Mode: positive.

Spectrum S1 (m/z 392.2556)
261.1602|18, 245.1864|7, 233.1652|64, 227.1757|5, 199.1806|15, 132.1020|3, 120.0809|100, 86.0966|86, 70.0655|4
Tentatively Leu-Ile-Phe, CCC(C)C(NC(=O)C(N)CC(C)C)C(=O)NC(Cc1ccccc1)C(=O)O or a related isomer (C21H33N3O4, [M+H]+). Retention time: 6.3 min.
Annotated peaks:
  m/z 86.0966 C5H12N+
  m/z 120.0809 C8H10N+
  m/z 199.1806 C11H23N2O+
  m/z 227.1757 C12H23N2O2+
  m/z 233.1652 C14H21N2O+
  m/z 245.1864 C12H25N2O3+
  m/z 261.1602 C15H21N2O2+
Chance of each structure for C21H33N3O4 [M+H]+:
  14% Leu-Leu-Phe, CC(C)CC(N)C(=O)NC(CC(C)C)C(=O)NC(Cc1ccccc1)C(=O)O
  5% Ile-Leu-Phe, CCC(C)C(N)C(=O)NC(CC(C)C)C(=O)NC(Cc1ccccc1)C(=O)O
  4% Ile-Ile-Phe, CCC(C)C(N)C(=O)NC(C(=O)NC(Cc1ccccc1)C(=O)O)C(C)CC
  3% Leu-Ile-Phe, CCC(C)C(NC(=O)C(N)CC(C)C)C(=O)NC(Cc1ccccc1)C(=O)O
  74% not listed

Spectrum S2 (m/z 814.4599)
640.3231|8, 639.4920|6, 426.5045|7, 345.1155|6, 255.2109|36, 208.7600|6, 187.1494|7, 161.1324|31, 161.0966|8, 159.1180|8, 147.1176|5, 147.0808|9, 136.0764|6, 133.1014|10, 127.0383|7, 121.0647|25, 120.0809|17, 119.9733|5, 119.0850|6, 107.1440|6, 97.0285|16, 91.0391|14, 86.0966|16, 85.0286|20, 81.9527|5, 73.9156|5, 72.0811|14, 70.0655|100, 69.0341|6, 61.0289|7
The ion is C41H68NO15+. A better scan would help confirm this. Retention time: 6.2 min.
Annotated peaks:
  m/z 61.0289 C2H5O2+
  m/z 69.0341 C4H5O+
  m/z 70.0655 C4H8N+
  m/z 72.0811 C4H10N+
  m/z 85.0286 C4H5O2+
  m/z 86.0966 C5H12N+
  m/z 91.0391 C3H7O3+
  m/z 97.0285 C5H5O2+
  m/z 119.0850 C9H11+
  m/z 120.0809 C8H10N+
  m/z 121.0647 C8H9O+
  m/z 127.0383 C6H7O3+
  m/z 133.1014 C10H13+
  m/z 136.0764 C8H10NO+
  m/z 147.0808 C10H11O+
  m/z 147.1176 C11H15+
  m/z 161.0966 C11H13O+
  m/z 161.1324 C12H17+
  m/z 187.1494 C14H19+
  m/z 255.2109 C19H27+

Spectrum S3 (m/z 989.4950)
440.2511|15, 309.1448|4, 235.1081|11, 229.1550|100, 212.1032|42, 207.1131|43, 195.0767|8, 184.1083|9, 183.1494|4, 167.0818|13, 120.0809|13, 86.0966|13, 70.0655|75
Tentative composition C45H69N10O15+. Retention time: 6.3 min.
Annotated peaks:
  m/z 70.0655 C4H8N+
  m/z 86.0966 C5H12N+
  m/z 120.0809 C8H10N+
  m/z 167.0818 C8H11N2O2+
  m/z 184.1083 C8H14N3O2+
  m/z 195.0767 C9H11N2O3+
  m/z 207.1131 C11H15N2O2+
  m/z 212.1032 C9H14N3O3+
  m/z 229.1550 C11H21N2O3+
  m/z 235.1081 C12H15N2O3+

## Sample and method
Sample origin: Bacteroides thetaiotaomicron
Acquired on: Q Exactive
Study design: Bacteroides thetaiotaomicron was cultured anaerobically in PSB medium enriched with extracts of burger ingredients. Cultures and uninoculated ingredient-medium references were sampled at 0 h and 72 h to see how the gut bacterium transforms food compounds.
Preparation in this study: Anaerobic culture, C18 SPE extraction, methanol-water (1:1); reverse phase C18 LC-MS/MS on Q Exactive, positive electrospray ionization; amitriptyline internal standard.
This injection: medium: PSB; treatment: Burger extract; time: 72 h; method: C18 reverse phase, positive mode, Q Exactive; strain: VPI-5482; extract: C18 SPE, methanol-water (1:1)
Study: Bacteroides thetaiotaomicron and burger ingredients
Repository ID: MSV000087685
